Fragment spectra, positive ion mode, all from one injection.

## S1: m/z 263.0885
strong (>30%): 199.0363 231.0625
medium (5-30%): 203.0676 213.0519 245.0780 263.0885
Best ion formula, uncertain: C12H16NaO5+. May be an in-source fragment. Confidence 0.89. Retention time: 227 s.
Assigned peaks: 263.0885 = C12H16NaO5+ (precursor); 245.0780 = C12H14NaO4+ loss of H2O; 231.0625 = C11H12NaO4+ loss of CH4O; 203.0676 = C10H12NaO3+ loss of C2H4O2

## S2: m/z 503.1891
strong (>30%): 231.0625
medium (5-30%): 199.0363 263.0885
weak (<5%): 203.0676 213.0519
Best ion formula, uncertain: C24H32NaO10+. Confidence 0.80. Retention time: 228 s.
Assigned peaks: 263.0885 = C12H16NaO5+; 231.0625 = C11H12NaO4+; 213.0519 = C11H10NaO3+; 199.0363 = C10H8NaO3+

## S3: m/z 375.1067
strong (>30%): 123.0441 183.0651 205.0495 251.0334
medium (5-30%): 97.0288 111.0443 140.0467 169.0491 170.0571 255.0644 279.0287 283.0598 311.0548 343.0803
Likely formula C19H18O8 ([M+H]+, ion C19H19O8+). Confidence 0.77. Retention time: 229 s.
Assigned peaks: 311.0548 = C17H11O6+ loss of C2H8O2; 283.0598 = C16H11O5+ loss of C3H8O3; 205.0495 = C11H9O4+; 183.0651 = C9H11O4+; 170.0571 = C8H10O4+•; 169.0491 = C8H9O4+; 140.0467 = C7H8O3+•; 123.0441 = C7H7O2+; 111.0443 = C6H7O2+; 97.0288 = C5H5O2+

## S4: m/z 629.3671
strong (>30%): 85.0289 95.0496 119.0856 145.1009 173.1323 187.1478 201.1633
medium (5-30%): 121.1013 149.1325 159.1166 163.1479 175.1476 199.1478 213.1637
By mass alone: 173.1323 C13H17+, 163.1479 C12H19+, 159.1166 C12H15+, 149.1325 C11H17+, 145.1009 C11H13+, 121.1013 C9H13+, 119.0856 C9H11+, 95.0496 C6H7O+, 85.0289 C4H5O2+. Formula: undetermined. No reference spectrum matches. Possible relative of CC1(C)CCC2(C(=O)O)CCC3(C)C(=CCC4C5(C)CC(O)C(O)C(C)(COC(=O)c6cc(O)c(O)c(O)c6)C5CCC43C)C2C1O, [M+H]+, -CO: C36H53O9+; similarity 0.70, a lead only. Retention time: 230 s.

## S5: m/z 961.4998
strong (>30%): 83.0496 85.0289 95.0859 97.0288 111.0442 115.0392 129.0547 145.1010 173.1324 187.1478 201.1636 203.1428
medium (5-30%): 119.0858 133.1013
[M+H]+ of C47H76O20; a weak lead is CC1OC(OC2C(OC(=O)C34CCC(C)(C)CC3C3=CCC5C6(C)CC(O)C(OC7OC(CO)C(O)C(O)C7O)C(C)(CO)C6C(O)CC5(C)C3(C)CC4O)OCC(O)C2O)C(O)C(O)C1O or something close to it. Likely class: Prenol lipids. Confidence 0.51. Retention time: 231 s.
Assigned peaks: 203.1428 = C14H19O+; 201.1636 = C15H21+; 187.1478 = C14H19+; 173.1324 = C13H17+; 145.1010 = C11H13+; 133.1013 = C10H13+; 129.0547 = C6H9O3+; 119.0858 = C9H11+; 115.0392 = C5H7O3+; 111.0442 = C6H7O2+; 97.0288 = C5H5O2+; 95.0859 = C7H11+; 85.0289 = C4H5O2+; 83.0496 = C5H7O+

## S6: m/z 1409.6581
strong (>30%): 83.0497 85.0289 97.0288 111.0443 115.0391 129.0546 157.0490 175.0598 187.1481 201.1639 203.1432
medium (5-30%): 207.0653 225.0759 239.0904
By mass alone: 129.0546 C6H9O3+, 115.0391 C5H7O3+, 111.0443 C6H7O2+, 97.0288 C5H5O2+, 85.0289 C4H5O2+, 83.0497 C5H7O+. Formula: undetermined. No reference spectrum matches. Retention time: 232 s.

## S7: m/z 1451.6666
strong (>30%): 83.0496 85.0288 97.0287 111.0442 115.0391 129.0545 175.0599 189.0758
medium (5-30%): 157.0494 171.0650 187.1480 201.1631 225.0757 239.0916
By mass alone: 157.0494 C7H9O4+, 129.0545 C6H9O3+, 115.0391 C5H7O3+, 111.0442 C6H7O2+, 97.0287 C5H5O2+, 85.0288 C4H5O2+, 83.0496 C5H7O+. Formula: undetermined. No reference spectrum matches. Retention time: 234 s.

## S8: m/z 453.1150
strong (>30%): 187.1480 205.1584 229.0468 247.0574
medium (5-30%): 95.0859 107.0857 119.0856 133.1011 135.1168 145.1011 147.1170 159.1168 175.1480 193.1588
Likely formula C22H22O9 ([M+Na]+, ion C22H22NaO9+). Confidence 0.91. Retention time: 235 s.
Assigned peaks: 247.0574 = C11H12NaO5+; 229.0468 = C11H10NaO4+; 187.1480 = C14H19+; 159.1168 = C12H15+; 147.1170 = C11H15+; 145.1011 = C11H13+; 135.1168 = C10H15+; 133.1011 = C10H13+; 119.0856 = C9H11+; 107.0857 = C8H11+; 95.0859 = C7H11+

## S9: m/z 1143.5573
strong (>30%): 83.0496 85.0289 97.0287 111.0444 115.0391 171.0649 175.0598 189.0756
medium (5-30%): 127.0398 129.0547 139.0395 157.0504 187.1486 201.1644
Best ion formula, uncertain: C56H87O24+. Likely class: Prenol lipids. Confidence 0.78. Retention time: 238 s.
Assigned peaks: 201.1644 = C15H21+; 189.0756 = C8H13O5+; 187.1486 = C14H19+; 175.0598 = C7H11O5+; 171.0649 = C8H11O4+; 157.0504 = C7H9O4+; 139.0395 = C7H7O3+; 129.0547 = C6H9O3+; 127.0398 = C6H7O3+; 115.0391 = C5H7O3+; 111.0444 = C6H7O2+; 97.0287 = C5H5O2+; 85.0289 = C4H5O2+; 83.0496 = C5H7O+

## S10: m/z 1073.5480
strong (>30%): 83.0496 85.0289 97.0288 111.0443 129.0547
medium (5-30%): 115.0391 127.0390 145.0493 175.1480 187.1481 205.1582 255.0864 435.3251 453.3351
Best ion formula, uncertain: C53H85O22+. This scan alone may not settle the call. Confidence 0.88. Retention time: 239 s.
Assigned peaks: 435.3251 = C30H43O2+; 255.0864 = C12H15O6+; 205.1582 = C14H21O+; 187.1481 = C14H19+; 175.1480 = C13H19+; 145.0493 = C6H9O4+; 129.0547 = C6H9O3+; 127.0390 = C6H7O3+; 115.0391 = C5H7O3+; 111.0443 = C6H7O2+; 97.0288 = C5H5O2+; 85.0289 = C4H5O2+; 83.0496 = C5H7O+

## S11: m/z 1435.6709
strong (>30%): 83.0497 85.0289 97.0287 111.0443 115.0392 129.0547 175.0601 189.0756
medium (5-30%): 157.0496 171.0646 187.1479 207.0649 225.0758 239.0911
By mass alone: 157.0496 C7H9O4+, 129.0547 C6H9O3+, 115.0392 C5H7O3+, 111.0443 C6H7O2+, 97.0287 C5H5O2+, 85.0289 C4H5O2+, 83.0497 C5H7O+. Formula: undetermined. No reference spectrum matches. Retention time: 240 s.

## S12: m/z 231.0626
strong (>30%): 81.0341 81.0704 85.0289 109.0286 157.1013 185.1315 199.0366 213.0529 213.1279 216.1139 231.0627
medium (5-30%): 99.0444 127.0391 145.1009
Likely formula C11H12O4 ([M+Na]+, ion C11H12NaO4+). This scan alone may not settle the call. Confidence 0.79. Retention time: 242 s.
Assigned peaks: 231.0627 = C11H12NaO4+ (precursor); 213.0529 = C11H10NaO3+ loss of H2O; 199.0366 = C10H8NaO3+ loss of CH4O; 127.0391 = C6H7O3+; 109.0286 = C6H5O2+; 99.0444 = C5H7O2+; 85.0289 = C4H5O2+; 81.0704 = C6H9+; 81.0341 = C5H5O+

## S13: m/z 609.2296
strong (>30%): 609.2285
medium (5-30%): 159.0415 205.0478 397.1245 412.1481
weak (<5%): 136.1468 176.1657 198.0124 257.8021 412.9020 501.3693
[M+Na]+ of C31H38O11; a weak lead is COc1cc(CC2COC(c3cc(OC)c(OC(CO)C(O)c4ccc(O)c(OC)c4)c(OC)c3)C2CO)ccc1O or something close to it. Retention time: 242 s.

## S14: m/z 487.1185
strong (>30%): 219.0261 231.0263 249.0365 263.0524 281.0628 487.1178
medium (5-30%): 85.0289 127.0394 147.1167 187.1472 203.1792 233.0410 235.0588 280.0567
By mass alone: 147.1167 C11H15+, 127.0394 C6H7O3+, 85.0289 C4H5O2+. Formula: undetermined. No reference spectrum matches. Retention time: 243 s.

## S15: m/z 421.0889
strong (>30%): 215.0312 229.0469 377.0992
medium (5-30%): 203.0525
Best ion formula, uncertain: C21H18NaO8+. Another ion of the same compound would help confirm this. Confidence 0.87. Retention time: 245 s.
Assigned peaks: 377.0992 = C20H18NaO6+ loss of CO2; 229.0469 = C11H10NaO4+; 215.0312 = C10H8NaO4+

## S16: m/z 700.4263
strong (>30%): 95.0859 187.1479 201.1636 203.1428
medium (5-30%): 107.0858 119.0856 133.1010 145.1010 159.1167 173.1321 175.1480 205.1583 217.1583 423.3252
Likely CC1(C)CCC2(C(=O)OC3OC(CO)C(O)C(O)C3O)CCC3(C)C(=CCC4C5(C)CC(O)C(O)C(CO)(CO)C5CCC43C)C2C1O or a close isomer (C36H58O12, [M+NH4]+). Confidence 0.71. Retention time: 246 s.
Assigned peaks: 217.1583 = C15H21O+; 205.1583 = C14H21O+; 203.1428 = C14H19O+; 201.1636 = C15H21+; 187.1479 = C14H19+; 175.1480 = C13H19+; 173.1321 = C13H17+; 159.1167 = C12H15+; 145.1010 = C11H13+; 133.1010 = C10H13+; 119.0856 = C9H11+; 107.0858 = C8H11+; 95.0859 = C7H11+

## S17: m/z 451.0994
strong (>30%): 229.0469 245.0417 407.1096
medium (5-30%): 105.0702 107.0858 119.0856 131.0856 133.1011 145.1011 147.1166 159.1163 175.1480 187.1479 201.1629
Likely formula C22H20O9 ([M+Na]+, ion C22H20NaO9+). Confidence 0.87. Retention time: 249 s.
Assigned peaks: 407.1096 = C21H20NaO7+ loss of CO2; 245.0417 = C11H10NaO5+; 229.0469 = C11H10NaO4+; 159.1163 = C12H15+; 147.1166 = C11H15+; 145.1011 = C11H13+; 133.1011 = C10H13+; 131.0856 = C10H11+; 119.0856 = C9H11+; 107.0858 = C8H11+; 105.0702 = C8H9+

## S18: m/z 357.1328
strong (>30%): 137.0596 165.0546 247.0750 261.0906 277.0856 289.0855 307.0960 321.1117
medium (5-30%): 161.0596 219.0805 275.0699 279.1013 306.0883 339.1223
[M+H]+ of C20H20O6; a weak lead is Balanophonin, COc1cc(C2Oc3c(OC)cc(C=CC=O)cc3C2CO)ccc1O or something close to it. Confidence 0.51. Retention time: 251 s.
Assigned peaks: 339.1223 = C20H19O5+ loss of H2O; 321.1117 = C20H17O4+ loss of 2 H2O; 307.0960 = C19H15O4+ loss of CH6O2; 306.0883 = C19H14O4+•; 289.0855 = C19H13O3+ loss of CH8O3; 279.1013 = C18H15O3+ loss of C2H6O3; 277.0856 = C18H13O3+ loss of C2H8O3; 275.0699 = C18H11O3+ loss of C2H10O3; 261.0906 = C18H13O2+ loss of C2H8O4; 247.0750 = C17H11O2+; 219.0805 = C16H11O+; 165.0546 = C9H9O3+; 161.0596 = C10H9O2+; 137.0596 = C8H9O2+
Structure candidates for C20H20O6 [M+H]+, most likely first: Balanophonin, COc1cc(C2Oc3c(OC)cc(C=CC=O)cc3C2CO)ccc1O 0.39; COc1cc2c(cc1O)-c1c(OC)cc(C=CC=O)cc1C(CO)C2O 0.04; something else 0.57

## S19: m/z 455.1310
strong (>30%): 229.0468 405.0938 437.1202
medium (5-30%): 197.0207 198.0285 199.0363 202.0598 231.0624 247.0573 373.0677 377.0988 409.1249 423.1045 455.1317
Best ion formula, uncertain: C22H24NaO9+. Confidence 0.66. Retention time: 251 s.
Assigned peaks: 455.1317 = C22H24NaO9+ (precursor); 437.1202 = C22H22NaO8+ loss of H2O; 423.1045 = C21H20NaO8+ loss of CH4O; 409.1249 = C21H22NaO7+ loss of CH2O2; 377.0988 = C20H18NaO6+ loss of C2H6O3; 247.0573 = C11H12NaO5+; 231.0624 = C11H12NaO4+; 229.0468 = C11H10NaO4+; 199.0363 = C10H8NaO3+; 198.0285 = C10H7NaO3+•; 197.0207 = C10H6NaO3+

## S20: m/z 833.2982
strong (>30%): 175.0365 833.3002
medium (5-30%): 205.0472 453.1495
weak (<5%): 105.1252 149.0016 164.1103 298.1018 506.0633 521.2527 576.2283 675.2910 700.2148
Likely formula C42H50O16 ([M+Na]+, ion C42H50NaO16+). Confidence 0.82. Retention time: 251 s.
Assigned peaks: 833.3002 = C42H50NaO16+ (precursor); 453.1495 = C32H21O3+; 205.0472 = C9H10NaO4+; 175.0365 = C8H8NaO3+
Structure candidates for C42H50O16 [M+Na]+, most likely first: COc1cc(C(O)C(CO)Oc2c(OC)cc(C3OCC4C(c5cc(OC)c(OC(CO)C(O)c6ccc(O)c(OC)c6)c(OC)c5)OCC34)cc2OC)ccc1O 0.22; COc1cc(C(O)C(CO)Oc2ccc(C(O)C(CO)Oc3c(OC)cc(C4OCC5C(c6cc(OC)c(O)c(OC)c6)OCC45)cc3OC)cc2OC)ccc1O 0.06; COc1cc(C(O)C(CO)Oc2c(OC)cc(C(O)C(CO)Oc3c(OC)cc(C4Oc5c(OC)cc(C=CCO)cc5C4CO)cc3OC)cc2OC)ccc1O 0.05; COc1cc(C(O)C(CO)Oc2c(OC)cc(C3OCC4C(c5cc(OC)c(OC(CO)C(O)c6cccc(O)c6OC)c(OC)c5)OCC34)cc2OC)ccc1O 0.04; something else 0.63

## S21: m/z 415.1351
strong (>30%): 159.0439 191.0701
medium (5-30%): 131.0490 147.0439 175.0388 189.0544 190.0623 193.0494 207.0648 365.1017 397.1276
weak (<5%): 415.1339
Candidate ion formulas, none certain: C20H24NaO8+ (79% of fragment height); C17H28KO9+ (84% of fragment height). If right, neutral C20H24O8, [M+Na]+. Assuming C20H24NaO8+: assigned ions: 207.0648 C11H11O4+, 193.0494 C10H9O4+, 191.0701 C11H11O3+, 189.0544 C11H9O3+, 175.0388 C10H7O3+, 159.0439 C10H7O2+, 147.0439 C9H7O2+, 131.0490 C9H7O+. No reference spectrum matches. Retention time: 252 s.

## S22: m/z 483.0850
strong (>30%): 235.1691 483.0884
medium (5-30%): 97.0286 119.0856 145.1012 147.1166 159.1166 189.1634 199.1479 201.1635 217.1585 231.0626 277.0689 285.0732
By mass alone: 159.1166 C12H15+, 147.1166 C11H15+, 145.1012 C11H13+, 119.0856 C9H11+, 97.0286 C5H5O2+. Candidate ion formulas, none certain: C20H25ClNaO8S+ (100% of fragment height). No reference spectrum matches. Retention time: 252 s.

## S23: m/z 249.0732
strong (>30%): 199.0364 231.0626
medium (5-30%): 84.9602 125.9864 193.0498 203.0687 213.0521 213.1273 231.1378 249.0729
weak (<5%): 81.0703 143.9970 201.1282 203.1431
[M+Na]+ of C11H14O5; best candidate, uncertain: Genipin, COC(=O)C1=COC(O)C2C(CO)=CCC12. Likely class: Prenol lipids. Confidence 0.56. Retention time: 252 s.
Assigned peaks: 249.0729 = C11H14NaO5+ (precursor); 231.0626 = C11H12NaO4+ loss of H2O; 203.0687 = C10H12NaO3+ loss of CH2O2; 193.0498 = C10H9O4+ loss of CH5NaO
Structure candidates for C11H14O5 [M+Na]+, most likely first: Genipin, COC(=O)C1=COC(O)C2C(CO)=CCC12 0.56; COC(=O)C1=C2CCC(C)=C2C(O)OC1O 0.07; something else 0.37

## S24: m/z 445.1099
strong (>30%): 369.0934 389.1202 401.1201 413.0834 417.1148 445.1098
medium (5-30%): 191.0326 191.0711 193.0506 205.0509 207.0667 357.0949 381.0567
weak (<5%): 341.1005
Losses from the precursor: CO to 417.1148, CH4O to 413.0834, CO2 to 401.1201. Formula: undetermined. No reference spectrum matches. Retention time: 252 s.

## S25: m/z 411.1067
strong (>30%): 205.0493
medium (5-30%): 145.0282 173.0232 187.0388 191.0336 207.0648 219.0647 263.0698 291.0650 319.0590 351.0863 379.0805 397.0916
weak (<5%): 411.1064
Best ion formula, uncertain: C22H19O8+. Confidence 0.52. Retention time: 255 s.
Assigned peaks: 411.1064 = C22H19O8+ (precursor); 397.0916 = C21H17O8+ loss of CH2; 379.0805 = C21H15O7+ loss of CH4O; 351.0863 = C20H15O6+ loss of C2H4O2; 291.0650 = C18H11O4+; 263.0698 = C17H11O3+; 219.0647 = C12H11O4+; 207.0648 = C11H11O4+; 205.0493 = C11H9O4+; 191.0336 = C10H7O4+; 187.0388 = C11H7O3+; 145.0282 = C9H5O2+

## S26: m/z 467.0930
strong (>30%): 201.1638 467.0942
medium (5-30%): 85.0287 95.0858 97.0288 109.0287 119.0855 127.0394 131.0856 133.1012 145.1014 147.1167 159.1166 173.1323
By mass alone: 173.1323 C13H17+, 159.1166 C12H15+, 147.1167 C11H15+, 145.1014 C11H13+, 133.1012 C10H13+, 131.0856 C10H11+, 127.0394 C6H7O3+, 119.0855 C9H11+, 109.0287 C6H5O2+, 97.0288 C5H5O2+, 95.0858 C7H11+, 85.0287 C4H5O2+. Formula: undetermined. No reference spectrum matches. Retention time: 256 s.

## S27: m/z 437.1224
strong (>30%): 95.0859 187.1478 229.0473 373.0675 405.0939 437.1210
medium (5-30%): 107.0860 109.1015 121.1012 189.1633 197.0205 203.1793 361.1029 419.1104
By mass alone: 121.1012 C9H13+, 109.1015 C8H13+, 107.0860 C8H11+, 95.0859 C7H11+. Formula: undetermined. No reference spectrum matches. Retention time: 257 s.

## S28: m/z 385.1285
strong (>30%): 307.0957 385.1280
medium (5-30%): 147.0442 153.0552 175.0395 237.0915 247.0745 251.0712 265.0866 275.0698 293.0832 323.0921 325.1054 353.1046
Ion formula C21H21O7+; adduct and structure open. Confidence 1.00. Retention time: 257 s.
Assigned peaks: 385.1280 = C21H21O7+ (precursor); 323.0921 = C19H15O5+ loss of C2H6O2; 275.0698 = C18H11O3+; 265.0866 = C17H13O3+; 251.0712 = C16H11O3+; 237.0915 = C16H13O2+; 175.0395 = C10H7O3+; 153.0552 = C8H9O3+; 147.0442 = C9H7O2+

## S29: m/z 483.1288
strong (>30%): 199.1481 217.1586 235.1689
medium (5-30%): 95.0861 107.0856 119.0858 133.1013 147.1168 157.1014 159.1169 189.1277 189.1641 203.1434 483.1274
By mass alone: 159.1169 C12H15+, 157.1014 C12H13+, 147.1168 C11H15+, 133.1013 C10H13+, 119.0858 C9H11+, 107.0856 C8H11+, 95.0861 C7H11+. Candidate ion formulas, none certain: C25H23O10+ (96% of fragment height). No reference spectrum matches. Retention time: 258 s.

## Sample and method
Sample origin: Stachytarpheta cayennensis
MS platform: Q Exactive
This injection: extract: methanol-water (4:1); material: plant; latitude and longitude as deposited: 21.62 N, 158.01 W; method: C18 reverse phase, positive mode, Q Exactive
Title: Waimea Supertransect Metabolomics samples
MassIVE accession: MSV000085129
